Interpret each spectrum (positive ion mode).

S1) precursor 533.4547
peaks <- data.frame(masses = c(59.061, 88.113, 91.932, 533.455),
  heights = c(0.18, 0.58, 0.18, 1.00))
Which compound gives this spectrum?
The ion is C32H62NaO4+. Another ion of the same compound would help confirm this. RT 6.8 min.

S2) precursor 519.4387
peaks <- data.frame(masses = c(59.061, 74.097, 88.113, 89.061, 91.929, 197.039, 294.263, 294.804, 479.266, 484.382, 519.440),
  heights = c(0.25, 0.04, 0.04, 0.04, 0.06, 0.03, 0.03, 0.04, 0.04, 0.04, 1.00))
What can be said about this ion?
The ion is C31H60NaO4+. Another ion of the same compound would help confirm this. RT 6.8 min.

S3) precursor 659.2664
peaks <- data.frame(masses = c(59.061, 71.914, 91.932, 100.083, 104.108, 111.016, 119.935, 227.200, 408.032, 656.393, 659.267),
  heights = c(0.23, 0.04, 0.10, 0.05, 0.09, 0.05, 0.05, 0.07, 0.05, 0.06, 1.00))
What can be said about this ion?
Tentative composition C33H50KO7P2+. Another ion of the same compound would help confirm this. RT 6.9 min.

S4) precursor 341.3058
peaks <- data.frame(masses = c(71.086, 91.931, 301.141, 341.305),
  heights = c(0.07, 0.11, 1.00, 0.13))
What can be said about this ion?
The ion is C21H41O3+. Possibly formed in the source. Much of the strong signal is not assigned to this ion. RT 6.9 min.

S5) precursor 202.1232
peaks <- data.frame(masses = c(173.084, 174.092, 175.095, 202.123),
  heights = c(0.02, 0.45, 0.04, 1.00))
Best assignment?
[M+H]+ of C13H15NO; best candidate, uncertain: 6-ethoxy-2,4-dimethylquinoline, CCOc1ccc2nc(C)cc(C)c2c1. RT 6.9 min.
Assigned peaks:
174.092 C11H12NO+
202.123 C13H16NO+ precursor
Ranked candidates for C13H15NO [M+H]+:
6-ethoxy-2,4-dimethylquinoline, CCOc1ccc2nc(C)cc(C)c2c1 0.67
not listed 0.33

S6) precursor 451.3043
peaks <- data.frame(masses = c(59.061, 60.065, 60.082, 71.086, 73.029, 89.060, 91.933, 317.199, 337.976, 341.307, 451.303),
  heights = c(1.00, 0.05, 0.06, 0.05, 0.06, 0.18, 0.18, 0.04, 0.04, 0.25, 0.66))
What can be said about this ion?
Tentative composition C24H44NaO6+. A better scan would help confirm this. Much of the strong signal is not assigned to this ion. RT 6.9 min.

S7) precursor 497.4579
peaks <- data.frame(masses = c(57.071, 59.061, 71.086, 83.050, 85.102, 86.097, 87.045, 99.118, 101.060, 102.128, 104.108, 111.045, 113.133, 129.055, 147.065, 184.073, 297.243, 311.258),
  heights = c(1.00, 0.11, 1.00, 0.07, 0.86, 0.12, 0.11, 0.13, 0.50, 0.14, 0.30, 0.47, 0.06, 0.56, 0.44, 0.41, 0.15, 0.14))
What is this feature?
By mass alone: 113.133 C8H17+, 104.108 C5H14NO+, 102.128 C6H16N+, 99.118 C7H15+, 87.045 C4H7O2+, 86.097 C5H12N+, 85.102 C6H13+, 71.086 C5H11+, 59.061 C2H7N2+, 57.071 C4H9+. Often a marker: 104.108 (choline); isomers are possible. No confident formula. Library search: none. RT 6.9 min.

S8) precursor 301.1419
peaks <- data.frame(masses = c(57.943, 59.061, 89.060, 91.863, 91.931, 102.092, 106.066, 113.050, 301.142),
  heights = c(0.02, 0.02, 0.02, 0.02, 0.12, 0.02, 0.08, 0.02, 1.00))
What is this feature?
By mass alone: 106.066 C7H8N+, 89.060 C4H9O2+, 59.061 C2H7N2+. Often a marker: 89.060 (polyethylene glycol unit); isomers are possible. No confident formula. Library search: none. RT 7.0 min.

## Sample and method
Source: Homo sapiens
Acquired on: Q-Exactive
Preparation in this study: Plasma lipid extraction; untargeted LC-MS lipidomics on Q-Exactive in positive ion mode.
Material: plasma
Method: positive mode LC-MS, Q-Exactive
Clinical group: normal control
Project: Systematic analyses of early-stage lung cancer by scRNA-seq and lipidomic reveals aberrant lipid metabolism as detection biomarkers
